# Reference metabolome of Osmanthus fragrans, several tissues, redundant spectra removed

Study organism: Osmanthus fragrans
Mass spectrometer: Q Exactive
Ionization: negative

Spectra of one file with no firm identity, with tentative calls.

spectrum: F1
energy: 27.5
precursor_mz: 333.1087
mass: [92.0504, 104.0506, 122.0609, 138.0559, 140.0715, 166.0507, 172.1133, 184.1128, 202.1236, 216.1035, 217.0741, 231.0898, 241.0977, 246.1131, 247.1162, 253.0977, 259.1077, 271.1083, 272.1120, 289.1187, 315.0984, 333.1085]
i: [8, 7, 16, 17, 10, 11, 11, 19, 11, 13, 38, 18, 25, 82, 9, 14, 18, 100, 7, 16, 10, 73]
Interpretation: C16H17N2O6-; most likely C16H18N2O6 as [M-H]-. No structure assigned.

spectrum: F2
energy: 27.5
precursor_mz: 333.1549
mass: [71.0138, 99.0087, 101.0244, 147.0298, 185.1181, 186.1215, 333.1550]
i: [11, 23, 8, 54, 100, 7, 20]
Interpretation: Fragments with one fitting formula: 101.0244 C4H5O3-, 99.0087 C4H3O3-, 71.0138 C3H3O2-.

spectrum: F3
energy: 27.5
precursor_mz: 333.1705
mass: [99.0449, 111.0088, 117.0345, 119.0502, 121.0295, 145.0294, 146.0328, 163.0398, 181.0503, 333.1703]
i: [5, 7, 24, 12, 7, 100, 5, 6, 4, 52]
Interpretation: C19H25O5-; most likely C19H26O5 as [M-H]-. No structure assigned. (p = 0.82).
Peak formulas, by exact mass: 99.0449 = C5H7O2-; 111.0088 = C5H3O3-; 117.0345 = C8H5O-; 119.0502 = C8H7O-; 121.0295 = C7H5O2-; 145.0294 = C9H5O2-; 163.0398 = C9H7O3-; 181.0503 = C9H9O4-; 333.1703 = C19H25O5- (precursor)
